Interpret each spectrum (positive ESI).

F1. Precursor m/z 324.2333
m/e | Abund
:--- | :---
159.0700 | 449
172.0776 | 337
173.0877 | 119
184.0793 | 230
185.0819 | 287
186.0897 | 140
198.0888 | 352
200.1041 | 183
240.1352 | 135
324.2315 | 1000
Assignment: The ion is C22H30NO+. Eluted at 307 s.

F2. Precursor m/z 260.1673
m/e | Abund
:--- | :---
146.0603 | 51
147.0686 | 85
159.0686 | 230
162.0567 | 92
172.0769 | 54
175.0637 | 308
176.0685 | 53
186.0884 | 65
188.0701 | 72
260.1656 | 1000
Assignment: Reads as calcium adduct ion (CaC15H26N+). Estimated probability 0.70. Eluted at 223 s.

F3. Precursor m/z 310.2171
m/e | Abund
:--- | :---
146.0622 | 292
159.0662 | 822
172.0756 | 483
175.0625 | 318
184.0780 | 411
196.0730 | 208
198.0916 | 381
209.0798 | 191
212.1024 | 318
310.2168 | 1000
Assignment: Tentative composition C21H28NO+. Much of the strong signal is not assigned to this ion. Eluted at 305 s.

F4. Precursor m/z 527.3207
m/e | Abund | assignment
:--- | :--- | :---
85.0284 | 58 | C4H5O2+
171.0007 | 46 | 
187.0638 | 58 | 
211.1329 | 464 | 
213.1366 | 64 | 
357.1887 | 509 | 
358.1981 | 143 | 
381.2634 | 548 | 
382.2631 | 69 | 
527.3245 | 1000 | C26H48NaO9+ (precursor)
Assignment: [M+Na]+ of C26H48O9; probably Rha-C10-C10, CCCCCCCC(CC(=O)O)OC(=O)CC(CCCCCCC)OC1OC(C)C(O)C(O)C1O or a near isomer. Class: Fatty Acyls. Estimated probability 0.77. Eluted at 315 s.
Possible structures for C26H48O9 [M+Na]+ (probability): Rha-C10-C10, CCCCCCCC(CC(=O)O)OC(=O)CC(CCCCCCC)OC1OC(C)C(O)C(O)C1O 77%; something else 23%

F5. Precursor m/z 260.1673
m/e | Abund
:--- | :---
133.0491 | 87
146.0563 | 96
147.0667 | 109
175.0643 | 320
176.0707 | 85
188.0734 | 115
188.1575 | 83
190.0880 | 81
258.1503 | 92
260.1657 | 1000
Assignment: [M+H]+ of C16H21NO2; best candidate, uncertain: 2-heptyl-3-hydroxy-4(1H)-Quinolone, CCCCCCCc1nc2ccccc2c(O)c1O. Eluted at 301 s.

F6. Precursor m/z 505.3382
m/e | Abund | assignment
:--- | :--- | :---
95.0859 | 45 | C7H11+
97.0630 | 61 | C6H9O+
107.0868 | 35 | 
111.1177 | 22 | 
135.1178 | 343 | C10H15+
136.1204 | 36 | 
153.1287 | 1000 | C10H17O+
154.1305 | 90 | 
171.1390 | 467 | C10H19O2+
172.1406 | 83 | 
Assignment: [M+H]+ of C26H48O9; probably Rha-C10-C10, CCCCCCCC(CC(=O)O)OC(=O)CC(CCCCCCC)OC1OC(C)C(O)C(O)C1O or a near isomer. Estimated probability 0.79. Eluted at 318 s.
Possible structures for C26H48O9 [M+H]+ (probability): Rha-C10-C10, CCCCCCCC(CC(=O)O)OC(=O)CC(CCCCCCC)OC1OC(C)C(O)C(O)C1O 79%; something else 21%

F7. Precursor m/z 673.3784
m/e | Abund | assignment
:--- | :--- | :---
211.1328 | 212 | 
315.1096 | 590 | C14H19O8+
316.1083 | 101 | 
333.1140 | 89 | 
381.2621 | 646 | 
382.2646 | 158 | 
503.2539 | 168 | C24H39O11+
527.3231 | 372 | 
537.2325 | 98 | 
673.3781 | 1000 | C32H58NaO13+ (precursor)
Assignment: Tentatively Rha-Rha-C10-C10, CCCCCCCC(CC(=O)O)OC(=O)CC(CCCCCCC)OC1OC(C)C(O)C(O)C1OC1OC(C)C(O)C(O)C1O or a related isomer (C32H58O13, [M+Na]+). Estimated probability 0.63. Eluted at 297 s.
Possible structures for C32H58O13 [M+Na]+ (probability): Rha-Rha-C10-C10, CCCCCCCC(CC(=O)O)OC(=O)CC(CCCCCCC)OC1OC(C)C(O)C(O)C1OC1OC(C)C(O)C(O)C1O 63%; CCCCCCCC(CC(=O)O)OC(=O)CC(CCCCCCC)OC1OC(C)C(O)C(OC2OC(C)C(O)C(O)C2O)C1O 6%; CCCCCCCC(CC(=O)O)OC(=O)CC(CCCCCCC)OC1(OC2OC(C)C(O)C(O)C2O)COC(C)C(O)C1O 5%; CCCCCC(C)C(CC(=O)O)OC(=O)CC(OC1OC(C)C(O)C(O)C1OC1OC(C)C(O)C(O)C1O)C(C)CCCCC 4%; something else 22%

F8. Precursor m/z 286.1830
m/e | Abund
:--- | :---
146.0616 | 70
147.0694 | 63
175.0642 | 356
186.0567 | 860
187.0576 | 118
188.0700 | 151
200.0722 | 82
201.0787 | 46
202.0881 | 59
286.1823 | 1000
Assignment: Reads as calcium adduct ion (CaC15H29NNa+). Estimated probability 0.79. Eluted at 296 s.

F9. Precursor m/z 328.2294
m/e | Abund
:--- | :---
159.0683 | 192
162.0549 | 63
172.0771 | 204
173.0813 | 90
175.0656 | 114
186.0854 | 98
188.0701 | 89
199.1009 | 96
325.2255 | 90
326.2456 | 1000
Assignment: Ion C21H30NO2+, likely [M+H]+ of C21H29NO2; structure open. Much of the strong signal is not assigned to this ion. Eluted at 305 s.

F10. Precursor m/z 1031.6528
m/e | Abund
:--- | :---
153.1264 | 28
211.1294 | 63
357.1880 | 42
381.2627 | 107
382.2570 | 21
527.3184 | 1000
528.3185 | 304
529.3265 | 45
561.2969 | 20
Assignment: The ion is C52H96NaO18+. Much of the strong signal is not assigned to this ion. Eluted at 320 s.

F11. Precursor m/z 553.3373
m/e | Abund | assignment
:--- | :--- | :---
187.0544 | 92 | 
211.1301 | 444 | C10H20NaO3+
212.1264 | 58 | 
270.1872 | 71 | 
321.2262 | 66 | C16H33O6+
357.1866 | 939 | 
407.2748 | 912 | C22H40NaO5+
408.2766 | 202 | 
409.2827 | 133 | C20H41O8+
553.3307 | 1000 | C28H50NaO9+ (precursor)
Assignment: Ion C28H50NaO9+, likely [M+Na]+ of C28H50O9; structure open. Class: Fatty Acyls. This scan alone may not settle the call. Estimated probability 0.91. Eluted at 336 s.
Possible structures for C28H50O9 [M+Na]+ (probability): CCCCCCC=CCC(CC(=O)OC(CCCCCCC)CC(=O)O)OC1OC(C)C(O)C(O)C1O 18%; CCCCCCCC=CC(CC(=O)O)OC(=O)CC(CCCCCCC)OC1OC(C)C(O)C(O)C1O (in silico) 6%; something else 76%

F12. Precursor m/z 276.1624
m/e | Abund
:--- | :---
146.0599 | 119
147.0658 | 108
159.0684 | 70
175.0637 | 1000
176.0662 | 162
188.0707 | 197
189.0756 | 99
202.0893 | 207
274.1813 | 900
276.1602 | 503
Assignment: The ion is C16H22NO3+. This scan alone may not settle the call. Eluted at 257 s.

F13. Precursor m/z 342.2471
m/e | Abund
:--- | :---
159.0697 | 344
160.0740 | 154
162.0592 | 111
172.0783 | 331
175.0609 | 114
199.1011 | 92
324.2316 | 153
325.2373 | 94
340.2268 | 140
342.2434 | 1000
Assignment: Tentative composition C22H32NO2+. This scan alone may not settle the call. Eluted at 313 s.

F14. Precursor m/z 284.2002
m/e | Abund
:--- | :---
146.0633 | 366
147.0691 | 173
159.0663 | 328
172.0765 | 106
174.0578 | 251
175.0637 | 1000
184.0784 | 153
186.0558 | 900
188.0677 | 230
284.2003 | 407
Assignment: Reads as calcium adduct ion (CaC13H30N3O+). Estimated probability 0.91. Eluted at 278 s.

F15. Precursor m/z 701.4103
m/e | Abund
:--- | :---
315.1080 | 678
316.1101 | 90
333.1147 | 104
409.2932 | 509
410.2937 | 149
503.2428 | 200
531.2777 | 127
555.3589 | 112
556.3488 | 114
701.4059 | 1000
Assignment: Tentatively CCCCCCCCCC(CC(=O)O)OC(=O)CC(CCCCCCC)OC1OC(C)C(O)C(O)C1OC1OC(C)C(O)C(O)C1O or a related isomer (C34H62O13, [M+Na]+). Class: Fatty Acyls. Estimated probability 0.52. Eluted at 326 s.
Possible structures for C34H62O13 [M+Na]+ (probability): CCCCCCCCCC(CC(=O)O)OC(=O)CC(CCCCCCC)OC1OC(C)C(O)C(O)C1OC1OC(C)C(O)C(O)C1O 38%; something else 62%

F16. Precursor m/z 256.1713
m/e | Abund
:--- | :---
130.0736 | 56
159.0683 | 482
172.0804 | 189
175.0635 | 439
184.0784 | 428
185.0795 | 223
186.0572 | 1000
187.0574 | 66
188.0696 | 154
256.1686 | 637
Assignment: Tentative composition C17H22NO+. This scan alone may not settle the call. Much of the strong signal is not assigned to this ion. Eluted at 255 s.

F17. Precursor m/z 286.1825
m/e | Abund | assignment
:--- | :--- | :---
159.0695 | 629 | 
162.0538 | 313 | C9H8NO2+
172.0742 | 197 | C11H10NO+
175.0643 | 358 | 
184.0782 | 366 | 
186.0618 | 246 | 
188.0681 | 195 | 
198.0916 | 347 | C13H12NO+
212.1086 | 184 | C14H14NO+
286.1792 | 1000 | C18H24NO2+ (precursor)
Assignment: [M+H]+ of C18H23NO2; best candidate, uncertain: 1-hydroxy-2-(non-1-en-1-yl)quinolin-4-one, CCCCCCCC=Cc1cc(=O)c2ccccc2n1O. Class: Quinolines and derivatives. Estimated probability 0.53. Eluted at 246 s.
Possible structures for C18H23NO2 [M+H]+ (probability): 1-hydroxy-2-(non-1-en-1-yl)quinolin-4-one, CCCCCCCC=Cc1cc(=O)c2ccccc2n1O 53%; CCCCCC=CCc1c(C)c(O)c2ccccc2[n+]1[O-] 17%; something else 30%

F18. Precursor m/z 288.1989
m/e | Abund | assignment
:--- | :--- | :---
146.0603 | 24 | C9H8NO+
147.0669 | 34 | 
158.0621 | 31 | 
159.0686 | 226 | 
162.0537 | 57 | C9H8NO2+
172.0763 | 65 | C11H10NO+
175.0640 | 161 | 
188.0723 | 62 | C11H10NO2+
286.1819 | 99 | 
288.1984 | 1000 | C18H26NO2+ (precursor)
Assignment: Tentative composition C18H26NO2+. This scan alone may not settle the call. Estimated probability 0.59. Eluted at 273 s.

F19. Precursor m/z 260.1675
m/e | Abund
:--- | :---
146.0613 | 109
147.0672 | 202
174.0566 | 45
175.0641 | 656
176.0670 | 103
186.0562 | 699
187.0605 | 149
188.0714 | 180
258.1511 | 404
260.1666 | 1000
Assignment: Ion C16H22NO2+, likely [M+H]+ of C16H21NO2; structure open. Eluted at 259 s.

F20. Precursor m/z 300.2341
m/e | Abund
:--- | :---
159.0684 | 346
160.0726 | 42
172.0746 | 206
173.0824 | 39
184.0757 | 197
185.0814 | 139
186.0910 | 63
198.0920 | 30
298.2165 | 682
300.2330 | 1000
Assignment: The ion is C20H30NO+. Eluted at 303 s.

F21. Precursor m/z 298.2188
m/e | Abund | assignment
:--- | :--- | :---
159.0692 | 429 | 
160.0710 | 67 | 
172.0755 | 290 | C11H10NO+
173.0813 | 109 | 
184.0733 | 51 | 
185.0861 | 35 | 
186.0895 | 39 | C12H12NO+
198.0888 | 39 | 
296.1987 | 105 | 
298.2171 | 1000 | C20H28NO+ (precursor)
Assignment: Tentatively CCCCCCCCC=CCc1cc(=O)c2ccccc2[nH]1 or a related isomer (C20H27NO, [M+H]+). Class: Quinolines and derivatives. Estimated probability 0.51. Eluted at 278 s.
Possible structures for C20H27NO [M+H]+ (probability): CCCCCCCCC=CCc1cc(=O)c2ccccc2[nH]1 51%; 2-[(E)-dec-1-enyl]-1-methylquinolin-4-one, CCCCCCCCC=Cc1cc(=O)c2ccccc2n1C 6%; 2-octyl-1-prop-1-enylquinolin-4-one, CC=Cn1c(CCCCCCCC)cc(=O)c2ccccc21 4%; something else 39%

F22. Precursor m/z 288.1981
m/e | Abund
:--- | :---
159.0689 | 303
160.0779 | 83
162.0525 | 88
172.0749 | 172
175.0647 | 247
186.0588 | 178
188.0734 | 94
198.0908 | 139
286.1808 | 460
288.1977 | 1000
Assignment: Tentative composition C18H26NO2+. This scan alone may not settle the call. Eluted at 248 s.

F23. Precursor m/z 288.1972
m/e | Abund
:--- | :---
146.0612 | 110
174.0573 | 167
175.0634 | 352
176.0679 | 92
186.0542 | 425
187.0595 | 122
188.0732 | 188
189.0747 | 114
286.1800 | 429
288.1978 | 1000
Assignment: Reads as calcium adduct ion (CaC17H30N+). Estimated probability 0.56. Eluted at 330 s.

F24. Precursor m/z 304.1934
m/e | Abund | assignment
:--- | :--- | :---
158.0591 | 100 | C10H8NO+
159.0684 | 198 | 
162.0601 | 68 | 
172.0767 | 90 | C11H10NO+
175.0559 | 75 | 
176.0701 | 75 | C10H10NO2+
198.0897 | 122 | 
286.1801 | 1000 | C18H24NO2+
287.1840 | 339 | 
304.1902 | 166 | C18H26NO3+ (precursor)
Assignment: Tentative composition C18H26NO3+. Estimated probability 0.61. Eluted at 240 s.

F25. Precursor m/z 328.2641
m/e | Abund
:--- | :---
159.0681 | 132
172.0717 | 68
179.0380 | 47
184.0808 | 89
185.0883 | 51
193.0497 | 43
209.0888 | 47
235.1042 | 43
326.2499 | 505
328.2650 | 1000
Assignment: Tentative composition C22H34NO+. This scan alone may not settle the call. Eluted at 338 s.

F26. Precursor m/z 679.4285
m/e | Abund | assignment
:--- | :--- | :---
135.1164 | 292 | C10H15+
153.1280 | 924 | C10H17O+
163.1499 | 572 | C12H19+
171.1384 | 796 | C10H19O2+
181.1602 | 1000 | C12H21O+
182.1623 | 161 | 
199.1690 | 825 | C12H23O2+
200.1725 | 153 | 
239.0940 | 180 | C12H15O5+
257.0981 | 134 | C19H13O+
Assignment: Tentatively CCCCCCCCCC(CC(=O)OC(CCCCCCC)CC(=O)O)OC1OC(C)C(O)C(O)C1OC1OC(C)C(O)C(O)C1O or a related isomer (C34H62O13, [M+H]+). Class: Fatty Acyls. Estimated probability 0.52. Eluted at 326 s.
Possible structures for C34H62O13 [M+H]+ (probability): CCCCCCCCCC(CC(=O)OC(CCCCCCC)CC(=O)O)OC1OC(C)C(O)C(O)C1OC1OC(C)C(O)C(O)C1O 18%; CCCCCCCCCC(CC(=O)O)OC(=O)CC(CCCCCCC)OC1OC(C)C(O)C(O)C1OC1OC(C)C(O)C(O)C1O 14%; something else 68%

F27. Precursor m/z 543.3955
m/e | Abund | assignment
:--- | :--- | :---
253.2681 | 48 | 
270.1862 | 303 | C18H24NO+
271.1870 | 64 | 
272.2009 | 1000 | C18H26NO+
273.1999 | 132 | 
288.1876 | 171 | 
315.0755 | 66 | 
371.1685 | 93 | 
424.4555 | 62 | 
425.2175 | 57 | 
Assignment: Tentative composition C36H51N2O2+. Estimated probability 0.77. Eluted at 276 s.

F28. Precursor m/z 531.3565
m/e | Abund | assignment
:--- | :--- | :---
95.0863 | 154 | C7H11+
135.1186 | 284 | C10H15+
153.1272 | 1000 | C10H17O+
161.1309 | 611 | C12H17+
162.1372 | 127 | 
163.1477 | 186 | C12H19+
171.1427 | 248 | 
179.1455 | 148 | 
180.1492 | 115 | 
181.1615 | 188 | 
Assignment: Tentative composition C28H51O9+. This scan alone may not settle the call. Estimated probability 0.84. Eluted at 337 s.
Possible structures for C28H50O9 [M+H]+ (probability): CCCCC=CCCCC(CC(=O)OC(CCCCCCC)CC(=O)O)OC1OC(C)C(O)C(O)C1O 22%; CCCCCCC=CCC(CC(=O)OC(CCCCCCC)CC(=O)O)OC1OC(C)C(O)C(O)C1O 20%; something else 58%

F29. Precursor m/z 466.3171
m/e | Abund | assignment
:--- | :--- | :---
131.0859 | 244 | C10H11+
199.1478 | 230 | C15H19+
209.1341 | 369 | C16H17+
227.1483 | 394 | 
319.2428 | 678 | C24H31+
320.2441 | 251 | 
337.2516 | 1000 | C24H33O+
338.2532 | 338 | 
412.2780 | 960 | 
413.2874 | 336 | C23H41O6+
Assignment: [M+H]+ of C26H43NO6; best candidate, uncertain: glycocholic acid, CC(CCC(=O)NCC(=O)O)C1CCC2C3C(O)CC4CC(O)CCC4(C)C3CC(O)C12C. Class: Steroids and steroid derivatives. Estimated probability 0.54. Eluted at 217 s.
Possible structures for C26H43NO6 [M+H]+ (probability): glycocholic acid, CC(CCC(=O)NCC(=O)O)C1CCC2C3C(O)CC4CC(O)CCC4(C)C3CC(O)C12C 54%; CC(CCC(=O)NCC(=O)O)C1CCC2C3(O)CCC4CC(O)CCC4(C)C3CC(O)C12C 6%; something else 40%

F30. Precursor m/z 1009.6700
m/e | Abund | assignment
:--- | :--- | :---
135.1181 | 60 | C10H15+
153.1279 | 630 | C10H17O+
171.1394 | 1000 | C10H19O2+
172.1430 | 68 | 
189.1495 | 309 | C10H21O3+
239.0929 | 61 | C12H15O5+
275.1147 | 48 | C12H19O7+
293.1232 | 76 | C12H21O8+
341.2683 | 116 | C20H37O4+
359.2813 | 147 | C20H39O5+
Assignment: Tentatively Rha-C10-C10, CCCCCCCC(CC(=O)O)OC(=O)CC(CCCCCCC)OC1OC(C)C(O)C(O)C1O or a related isomer (C26H48O9, [2M+H]+). Class: Fatty Acyls. This ion alone may not settle the call. Estimated probability 0.63. Eluted at 318 s.

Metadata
Organism or sample type: Pseudomonas aeruginosa
MS platform: microTOF LC
Strain: PA14
Genotype: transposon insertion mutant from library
Extract: ethyl acetate/methanol
Study: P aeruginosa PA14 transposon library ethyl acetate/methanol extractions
